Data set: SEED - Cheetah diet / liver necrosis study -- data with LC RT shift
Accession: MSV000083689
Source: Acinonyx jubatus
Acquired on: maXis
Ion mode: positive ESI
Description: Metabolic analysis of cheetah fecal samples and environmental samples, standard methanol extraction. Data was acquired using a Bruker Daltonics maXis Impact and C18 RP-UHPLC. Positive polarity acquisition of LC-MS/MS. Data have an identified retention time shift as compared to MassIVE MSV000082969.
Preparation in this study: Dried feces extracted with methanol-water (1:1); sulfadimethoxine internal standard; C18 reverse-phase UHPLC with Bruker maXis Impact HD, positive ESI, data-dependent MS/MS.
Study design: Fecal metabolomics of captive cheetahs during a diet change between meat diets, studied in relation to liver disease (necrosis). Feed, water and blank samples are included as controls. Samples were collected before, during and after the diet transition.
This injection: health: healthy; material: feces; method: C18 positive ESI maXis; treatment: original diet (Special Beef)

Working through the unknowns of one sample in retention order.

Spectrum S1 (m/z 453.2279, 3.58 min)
85.0291: I = 0.289 "C4H5O2+"
86.0967: I = 0.122 "C5H12N+"
110.0704: I = 0.179
120.0809: I = 0.552 "C8H10N+"
121.1019: I = 0.104 "C9H13+"
126.0220: I = 0.330 "C2H8NO3S+"
129.1034: I = 0.111
136.0765: I = 0.108 "C8H10NO+"
139.1111: I = 0.336 "C9H15O+"
159.1126: I = 0.840 "C7H15N2O2+"
160.1161: I = 0.129
166.0864: I = 0.461 "C9H12NO2+"
173.0917: I = 0.109 "C7H13N2O3+"
185.1166: I = 0.224 "C10H17O3+"
187.1085: I = 0.397 "C8H15N2O3+"
203.1288: I = 0.245 "C10H19O4+"
204.1337: I = 0.104
221.1299: I = 0.150
241.1371: I = 0.093 "C12H21N2OS+"
249.1240: I = 0.185 "C13H17N2O3+"
267.1326: I = 0.227
268.1314: I = 0.089
269.1359: I = 0.109 "C9H21N2O7+"
274.1101: I = 0.193 "C12H20NO4S+"
292.1202: I = 0.142 "C12H22NO5S+"
328.2114: I = 1.000 "C17H30NO5+"
329.2128: I = 0.157
453.2266: I = 0.725 "C19H37N2O8S+ precursor"
Interpretation: C19H37N2O8S+; most likely C19H36N2O8S as [M+H]+. No structure assigned. A better scan would help confirm this. Estimated probability 0.76.
Ranked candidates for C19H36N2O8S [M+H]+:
- C[N+](C)(C)CC(CC(=O)[O-])OC(=O)CCCCCCCCC(=O)NCCS(=O)(=O)O (in silico): 0.15
- something else: 0.85

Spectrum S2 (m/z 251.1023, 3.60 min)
88.0382: I = 0.061
94.0655: I = 0.131 "C6H8N+ from *c1ccccc1N"
99.0068: I = 0.055 "C4H3O3+"
118.0645: I = 0.119 "C8H8N+"
120.0445: I = 0.212 "C7H6NO+ from *C(=O)c1ccccc1N"
128.0499: I = 0.066 "C9H6N+"
132.0445: I = 0.140 "C8H6NO+"
136.0751: I = 0.053 "C8H10NO+ from *CC(=O)c1ccccc1N"
146.0600: I = 1.000 "C9H8NO+"
147.0631: I = 0.128
150.0553: I = 0.067 "C8H8NO2+"
159.0116: I = 0.110
174.0551: I = 0.235 "C10H8NO2+"
177.0219: I = 0.169
192.0653: I = 0.051 "C10H10NO3+ from *C(CC(=O)c1ccccc1N)C(=O)O"
195.0317: I = 0.063
Interpretation: [M+H]+ of C12H14N2O4, probably 2-acetamido-4-(2-aminophenyl)-4-oxobutanoic acid, CC(=O)NC(CC(=O)c1ccccc1N)C(=O)O. Likely class: Organooxygen compounds. Estimated probability 0.84.
Ranked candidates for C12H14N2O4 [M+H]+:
- 2-acetamido-4-(2-aminophenyl)-4-oxobutanoic acid, CC(=O)NC(CC(=O)c1ccccc1N)C(=O)O: 0.84
- something else: 0.16

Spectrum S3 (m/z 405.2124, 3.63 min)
72.0815: I = 0.078 "C4H10N+"
74.0601: I = 0.053 "C3H8NO+"
128.1068: I = 0.119 "C7H14NO+"
130.0649: I = 0.053 "C9H8N+"
132.0804: I = 0.039
138.0914: I = 0.050 "C8H12NO+"
144.0811: I = 0.038
146.0601: I = 0.166 "C9H8NO+"
147.0630: I = 0.032
159.0910: I = 0.137 "C10H11N2+"
170.0599: I = 0.035
173.1284: I = 0.171 "C8H17N2O2+"
188.0706: I = 1.000 "C11H10NO2+"
189.0731: I = 0.107
201.1238: I = 0.056 "C9H17N2O3+"
205.0976: I = 0.326 "C11H13N2O2+"
206.0995: I = 0.052
245.0907: I = 0.038
260.1383: I = 0.049 "C14H18N3O2+"
306.1451: I = 0.141 "C15H20N3O4+"
307.1467: I = 0.030
Interpretation: [M+H]+ of C20H28N4O5; probably CC(C)C(N)C(=O)NC(C(=O)NC(Cc1c[nH]c2ccccc12)C(=O)O)C(C)O or a near isomer. Likely class: Polypeptides. Estimated probability 0.73.
Ranked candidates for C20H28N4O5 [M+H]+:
- CC(C)C(N)C(=O)NC(C(=O)NC(Cc1c[nH]c2ccccc12)C(=O)O)C(C)O: 0.73
- something else: 0.27

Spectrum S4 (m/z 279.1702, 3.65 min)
86.0967: I = 0.457 "C5H12N+"
93.0713: I = 0.032
103.0541: I = 0.101 "C8H7+"
107.0496: I = 0.036
120.0801: I = 1.000 "C8H10N+"
121.0844: I = 0.085
130.0639: I = 0.037
148.0743: I = 0.034
148.1133: I = 0.035
166.0843: I = 0.047
Interpretation: [M+H]+ of C15H22N2O3; a weak lead is 2-[[(2S)-2-amino-3-phenylpropanoyl]amino]hexanoic acid, CCCCC(NC(=O)C(N)Cc1ccccc1)C(=O)O or something close to it. Likely class: Carboxylic acids and derivatives. A better scan would help confirm this. Estimated probability 0.52.

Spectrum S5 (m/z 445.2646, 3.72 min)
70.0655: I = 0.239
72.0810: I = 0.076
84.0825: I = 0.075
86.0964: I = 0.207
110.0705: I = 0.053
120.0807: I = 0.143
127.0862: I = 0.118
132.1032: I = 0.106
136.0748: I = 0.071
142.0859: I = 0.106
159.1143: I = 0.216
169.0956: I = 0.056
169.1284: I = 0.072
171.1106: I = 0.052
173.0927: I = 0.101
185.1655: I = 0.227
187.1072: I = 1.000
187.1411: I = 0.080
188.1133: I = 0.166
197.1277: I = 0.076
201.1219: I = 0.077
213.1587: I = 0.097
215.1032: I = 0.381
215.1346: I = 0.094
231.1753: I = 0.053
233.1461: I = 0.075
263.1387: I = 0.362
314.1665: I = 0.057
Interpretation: By mass alone: 120.0807 C8H10N+, 110.0705 C5H8N3+, 86.0964 C5H12N+, 72.0810 C4H10N+, 70.0655 C4H8N+. No formula scored well. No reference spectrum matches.

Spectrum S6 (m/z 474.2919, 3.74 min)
74.0593: I = 0.051 "C3H8NO+"
86.0963: I = 0.234 "C5H12N+"
116.0704: I = 0.050 "C5H10NO2+"
127.0857: I = 0.068
132.1024: I = 0.118 "C6H14NO2+"
143.1182: I = 1.000 "C7H15N2O+"
144.1207: I = 0.065
145.0971: I = 0.491 "C6H13N2O2+"
152.1070: I = 0.052 "C9H14NO+"
155.0809: I = 0.105 "C7H11N2O2+"
171.1130: I = 0.704 "C8H15N2O2+"
173.0918: I = 0.569 "C7H13N2O3+"
174.0943: I = 0.083
197.1288: I = 0.085 "C10H17N2O2+"
203.1383: I = 0.222 "C9H19N2O3+"
226.1533: I = 0.078
227.1412: I = 0.052
228.1363: I = 0.071
230.1166: I = 0.089
236.1388: I = 0.063 "C12H18N3O2+"
254.1493: I = 0.677 "C12H20N3O3+"
255.1524: I = 0.126
272.1608: I = 0.223 "C12H22N3O4+"
297.1917: I = 0.232
304.1855: I = 0.070 "C13H26N3O5+"
325.1888: I = 0.126
343.1945: I = 0.070
456.2826: I = 0.053 "C21H38N5O6+"
Interpretation: C21H40N5O7+; most likely C21H39N5O7 as [M+H]+. No structure assigned. Likely class: Carboxylic acids and derivatives. Estimated probability 0.88.

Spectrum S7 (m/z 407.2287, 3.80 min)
83.0606: I = 0.199 "C4H7N2+"
84.0447: I = 0.279 "C4H6NO+"
86.0965: I = 0.312 "C5H12N+"
101.0701: I = 0.115 "C4H9N2O+"
120.0812: I = 1.000 "C8H10N+"
121.0822: I = 0.123
126.0230: I = 0.112
129.0666: I = 0.103 "C5H9N2O2+"
129.1013: I = 0.074 "C6H13N2O+"
130.0528: I = 0.056
141.0662: I = 0.086 "C6H9N2O2+"
142.0372: I = 0.060
152.1048: I = 0.087
159.0927: I = 0.122 "C10H11N2+"
166.0860: I = 0.386 "C9H12NO2+"
169.1324: I = 0.090
186.0918: I = 0.097 "C12H12NO+"
196.1443: I = 0.710 "C10H18N3O+"
197.1287: I = 0.563 "C10H17N2O2+"
198.1342: I = 0.062
214.1550: I = 0.151 "C10H20N3O2+"
224.1399: I = 0.108 "C11H18N3O2+"
231.1128: I = 0.100 "C13H15N2O2+"
232.1190: I = 0.074 "C10H18NO5+"
242.1498: I = 0.054 "C11H20N3O3+"
244.1387: I = 0.056
249.1211: I = 0.093
389.2133: I = 0.067
Interpretation: [M+H]+ of C20H30N4O5; a weak lead is Gln-Leu-Phe, CC(C)CC(NC(=O)C(N)CCC(N)=O)C(=O)NC(Cc1ccccc1)C(=O)O or something close to it. Likely class: Polypeptides. Estimated probability 0.52.
Ranked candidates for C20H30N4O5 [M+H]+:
- Gln-Leu-Phe, CC(C)CC(NC(=O)C(N)CCC(N)=O)C(=O)NC(Cc1ccccc1)C(=O)O: 0.23
- Gln-Ile-Phe, CCC(C)C(NC(=O)C(N)CCC(N)=O)C(=O)NC(Cc1ccccc1)C(=O)O: 0.11
- something else: 0.66

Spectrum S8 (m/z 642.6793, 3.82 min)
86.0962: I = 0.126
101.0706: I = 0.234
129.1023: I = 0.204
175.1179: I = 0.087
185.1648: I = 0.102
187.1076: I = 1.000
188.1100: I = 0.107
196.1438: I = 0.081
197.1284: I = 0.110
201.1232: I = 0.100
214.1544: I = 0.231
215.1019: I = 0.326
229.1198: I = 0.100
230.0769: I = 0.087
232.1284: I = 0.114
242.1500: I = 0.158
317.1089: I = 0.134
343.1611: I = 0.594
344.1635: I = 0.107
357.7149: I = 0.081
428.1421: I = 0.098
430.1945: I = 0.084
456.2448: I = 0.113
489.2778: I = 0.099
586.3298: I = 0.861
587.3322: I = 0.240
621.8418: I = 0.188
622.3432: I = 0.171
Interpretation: By mass alone: 101.0706 C4H9N2O+, 86.0962 C5H12N+. No formula scored well. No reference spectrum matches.

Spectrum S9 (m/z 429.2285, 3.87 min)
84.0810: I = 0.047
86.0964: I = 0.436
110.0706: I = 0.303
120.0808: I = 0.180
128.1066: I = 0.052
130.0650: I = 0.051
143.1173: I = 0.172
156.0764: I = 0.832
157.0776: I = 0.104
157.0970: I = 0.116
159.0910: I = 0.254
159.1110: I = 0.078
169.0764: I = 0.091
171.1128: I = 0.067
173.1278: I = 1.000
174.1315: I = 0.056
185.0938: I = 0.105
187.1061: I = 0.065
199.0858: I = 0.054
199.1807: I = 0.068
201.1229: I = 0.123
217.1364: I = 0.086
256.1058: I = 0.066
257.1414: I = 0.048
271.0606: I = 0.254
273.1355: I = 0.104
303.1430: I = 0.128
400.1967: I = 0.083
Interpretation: By mass alone: 159.0910 C10H11N2+, 156.0764 C6H10N3O2+, 130.0650 C9H8N+, 120.0808 C8H10N+, 110.0706 C5H8N3+, 86.0964 C5H12N+. No formula scored well. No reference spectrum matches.

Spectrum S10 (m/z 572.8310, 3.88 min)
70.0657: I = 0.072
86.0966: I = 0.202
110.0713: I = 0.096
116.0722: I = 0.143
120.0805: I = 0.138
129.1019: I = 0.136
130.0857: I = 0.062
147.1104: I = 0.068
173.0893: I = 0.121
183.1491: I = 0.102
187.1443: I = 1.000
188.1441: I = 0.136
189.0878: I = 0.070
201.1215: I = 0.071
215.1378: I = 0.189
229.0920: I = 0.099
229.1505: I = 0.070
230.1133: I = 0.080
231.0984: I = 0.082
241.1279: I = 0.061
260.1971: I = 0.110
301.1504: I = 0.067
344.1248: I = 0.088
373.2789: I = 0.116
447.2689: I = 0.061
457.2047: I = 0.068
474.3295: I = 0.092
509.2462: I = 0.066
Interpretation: By mass alone: 120.0805 C8H10N+, 110.0713 C5H8N3+, 86.0966 C5H12N+, 70.0657 C4H8N+. No formula scored well. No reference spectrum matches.

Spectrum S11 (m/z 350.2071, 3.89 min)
86.0965: I = 1.000 "C5H12N+"
87.0994: I = 0.079
120.0807: I = 0.707 "C8H10N+"
121.0854: I = 0.042
131.0474: I = 0.031
149.0622: I = 0.037
157.1338: I = 0.747 "C8H17N2O+"
158.1408: I = 0.032
166.0851: I = 0.159
185.1271: I = 0.056
188.0706: I = 0.043 "C11H10NO2+"
243.0672: I = 0.036
271.0589: I = 0.076
279.1687: I = 0.047
Interpretation: [M+H]+ of C18H27N3O4; probably Ile-Ala-Phe, CCC(C)C(N)C(=O)NC(C)C(=O)NC(Cc1ccccc1)C(=O)O or a near isomer. Likely class: Polypeptides. Estimated probability 0.70.
Ranked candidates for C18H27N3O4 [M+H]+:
- Ile-Ala-Phe, CCC(C)C(N)C(=O)NC(C)C(=O)NC(Cc1ccccc1)C(=O)O: 0.70
- Leu-Ala-Phe, CC(C)CC(N)C(=O)NC(C)C(=O)NC(Cc1ccccc1)C(=O)O: 0.06
- something else: 0.24

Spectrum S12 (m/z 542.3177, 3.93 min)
70.0666: I = 0.081
86.0967: I = 0.306 "C5H12N+"
102.0543: I = 0.067 "C4H8NO2+"
104.0530: I = 0.072
110.0723: I = 0.074
116.0712: I = 0.060 "C5H10NO2+"
120.0814: I = 0.085 "C8H10N+"
129.1046: I = 0.055
136.0778: I = 0.092
137.0607: I = 0.056 "C8H9O2+"
141.1027: I = 0.078 "C7H13N2O+"
151.0384: I = 0.174 "C8H7O3+"
172.1165: I = 0.085
173.0921: I = 0.323 "C7H13N2O3+"
182.0794: I = 0.061
183.0761: I = 0.060 "C8H11N2O3+"
187.1048: I = 0.072
188.0716: I = 0.059 "C11H10NO2+"
189.0867: I = 0.076 "C7H13N2O4+"
201.0852: I = 0.132 "C6H11N5O3+•"
205.0986: I = 0.062
215.1369: I = 0.068
217.1358: I = 0.317
229.1549: I = 1.000 "C11H21N2O3+"
230.1589: I = 0.180
245.1328: I = 0.088 "C19H17+"
292.1257: I = 0.069 "C9H18N5O6+"
534.7395: I = 0.055
Interpretation: C25H44N5O8+; most likely C25H43N5O8 as [M+H]+. No structure assigned. A better scan would help confirm this. Estimated probability 0.90.

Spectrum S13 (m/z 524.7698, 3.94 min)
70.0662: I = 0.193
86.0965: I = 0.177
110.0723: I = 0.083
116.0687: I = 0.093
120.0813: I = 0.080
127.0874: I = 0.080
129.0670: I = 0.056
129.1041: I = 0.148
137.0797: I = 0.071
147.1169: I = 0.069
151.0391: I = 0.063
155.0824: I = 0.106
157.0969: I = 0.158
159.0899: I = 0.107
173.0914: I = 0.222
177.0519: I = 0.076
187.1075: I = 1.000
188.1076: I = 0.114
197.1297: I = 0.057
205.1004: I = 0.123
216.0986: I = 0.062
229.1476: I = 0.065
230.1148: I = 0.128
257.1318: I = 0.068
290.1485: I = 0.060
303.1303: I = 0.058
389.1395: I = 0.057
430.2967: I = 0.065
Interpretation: By mass alone: 173.0914 C7H13N2O3+, 147.1169 C11H15+, 127.0874 C6H11N2O+, 120.0813 C8H10N+, 86.0965 C5H12N+. No formula scored well. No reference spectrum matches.

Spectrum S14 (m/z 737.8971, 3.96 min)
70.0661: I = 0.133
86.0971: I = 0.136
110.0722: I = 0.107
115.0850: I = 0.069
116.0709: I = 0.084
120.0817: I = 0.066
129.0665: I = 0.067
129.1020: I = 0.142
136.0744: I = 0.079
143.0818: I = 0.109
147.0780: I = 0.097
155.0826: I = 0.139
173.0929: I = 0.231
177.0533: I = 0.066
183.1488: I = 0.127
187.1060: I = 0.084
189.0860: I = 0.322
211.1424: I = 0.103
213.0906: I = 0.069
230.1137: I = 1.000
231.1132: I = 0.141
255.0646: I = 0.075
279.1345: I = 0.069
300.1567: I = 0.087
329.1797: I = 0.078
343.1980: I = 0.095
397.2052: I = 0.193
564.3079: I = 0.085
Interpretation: By mass alone: 143.0818 C6H11N2O2+, 120.0817 C8H10N+, 116.0709 C5H10NO2+, 86.0971 C5H12N+. No formula scored well. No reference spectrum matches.

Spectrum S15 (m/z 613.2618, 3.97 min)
70.0656: I = 0.164 "C4H8N+"
86.0953: I = 0.170
116.0712: I = 0.144 "C5H10NO2+"
120.0812: I = 0.585 "C8H10N+"
121.0844: I = 0.112
133.0601: I = 0.427 "C4H9N2O3+"
136.0748: I = 0.126
166.0860: I = 0.234 "C9H12NO2+"
169.1331: I = 0.219 "C9H17N2O+"
173.0924: I = 0.106 "C7H13N2O3+"
177.0553: I = 0.120 "C10H9O3+"
177.1026: I = 0.283 "C10H13N2O+"
181.0514: I = 0.145
183.1505: I = 0.145
189.0860: I = 0.138
227.0673: I = 0.224
230.1138: I = 0.139 "C9H16N3O4+"
244.0917: I = 0.842
255.0646: I = 0.420 "C15H11O4+"
266.0760: I = 0.129
268.1664: I = 0.130 "C13H22N3O3+"
277.0457: I = 0.430
284.0847: I = 0.217 "C6H14N5O8+"
301.1136: I = 1.000 "C11H17N4O6+"
302.1149: I = 0.192
335.0211: I = 0.135
442.2598: I = 0.121
448.1839: I = 0.125 "C20H26N5O7+"
Interpretation: Tentative composition C29H37N6O9+. Estimated probability 0.78.
Ranked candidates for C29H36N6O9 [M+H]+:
- CC(=O)NC(CO)C(=O)NC(CC(N)=O)C(=O)NCC(=O)NC(Cc1ccccc1)C(=O)NC(Cc1ccccc1)C(=O)O (in silico): 0.11
- something else: 0.89

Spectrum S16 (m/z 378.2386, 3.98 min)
72.0813: I = 0.481 "C4H10N+"
73.0848: I = 0.050
86.0970: I = 1.000 "C5H12N+"
87.1000: I = 0.056
103.0554: I = 0.058
120.0797: I = 0.283
121.0835: I = 0.050
122.0596: I = 0.039
124.0781: I = 0.084
129.1024: I = 0.040
132.0799: I = 0.054 "C9H10N+"
166.0865: I = 0.260 "C9H12NO2+"
180.1019: I = 0.225 "C10H14NO2+"
182.0867: I = 0.063
185.1653: I = 0.634 "C10H21N2O+"
186.1703: I = 0.106
213.1621: I = 0.054
221.1593: I = 0.040
255.0650: I = 0.047
279.1742: I = 0.190 "C18H21N3+•"
282.0342: I = 0.043
299.0304: I = 0.721
300.0334: I = 0.156
301.0319: I = 0.053
317.0433: I = 0.063
376.1097: I = 0.072
Interpretation: C20H32N3O4+; most likely C20H31N3O4 as [M+H]+. No structure assigned. A better scan would help confirm this. Estimated probability 0.93.
Ranked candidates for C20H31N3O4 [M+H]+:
- Phe-Val-Ile, CCC(C)C(NC(=O)C(NC(=O)C(N)Cc1ccccc1)C(C)C)C(=O)O: 0.05
- Phe-Leu-Val, CC(C)CC(NC(=O)C(N)Cc1ccccc1)C(=O)NC(C(=O)O)C(C)C: 0.04
- Phe-Ile-Val, CCC(C)C(NC(=O)C(N)Cc1ccccc1)C(=O)NC(C(=O)O)C(C)C: 0.04
- something else: 0.87

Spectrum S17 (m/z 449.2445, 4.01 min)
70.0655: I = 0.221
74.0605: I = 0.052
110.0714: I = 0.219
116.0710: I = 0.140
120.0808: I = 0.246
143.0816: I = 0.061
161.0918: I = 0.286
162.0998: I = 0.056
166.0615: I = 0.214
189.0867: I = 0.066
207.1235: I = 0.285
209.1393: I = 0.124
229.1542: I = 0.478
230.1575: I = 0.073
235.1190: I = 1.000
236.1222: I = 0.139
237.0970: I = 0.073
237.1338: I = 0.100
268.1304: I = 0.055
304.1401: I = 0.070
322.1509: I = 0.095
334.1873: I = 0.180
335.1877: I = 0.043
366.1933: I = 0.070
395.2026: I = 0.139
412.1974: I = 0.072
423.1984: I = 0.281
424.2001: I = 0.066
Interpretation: Likely magnesium adduct ion: MgC17H37N4O8+. Estimated probability 0.81.

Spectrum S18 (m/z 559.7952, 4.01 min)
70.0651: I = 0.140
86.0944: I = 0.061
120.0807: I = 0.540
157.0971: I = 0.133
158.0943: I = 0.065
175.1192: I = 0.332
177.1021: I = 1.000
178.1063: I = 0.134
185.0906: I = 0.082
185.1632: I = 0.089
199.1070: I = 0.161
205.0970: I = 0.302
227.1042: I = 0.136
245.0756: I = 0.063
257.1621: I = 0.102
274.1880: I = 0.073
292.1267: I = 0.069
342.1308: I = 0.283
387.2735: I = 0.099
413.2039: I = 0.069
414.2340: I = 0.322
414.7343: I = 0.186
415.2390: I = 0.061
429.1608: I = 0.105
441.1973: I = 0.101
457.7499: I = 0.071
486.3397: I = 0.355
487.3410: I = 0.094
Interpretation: By mass alone: 120.0807 C8H10N+, 70.0651 C4H8N+. No formula scored well. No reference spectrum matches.

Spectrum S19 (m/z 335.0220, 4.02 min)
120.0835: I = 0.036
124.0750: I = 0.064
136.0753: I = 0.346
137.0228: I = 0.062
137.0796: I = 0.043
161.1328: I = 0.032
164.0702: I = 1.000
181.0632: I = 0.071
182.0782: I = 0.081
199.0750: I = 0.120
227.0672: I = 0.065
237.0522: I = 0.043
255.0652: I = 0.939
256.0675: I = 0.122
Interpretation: C15H11O7S+; most likely C15H10O7S as [M+H]+. No structure assigned. Much of the strong signal is not assigned to this ion.
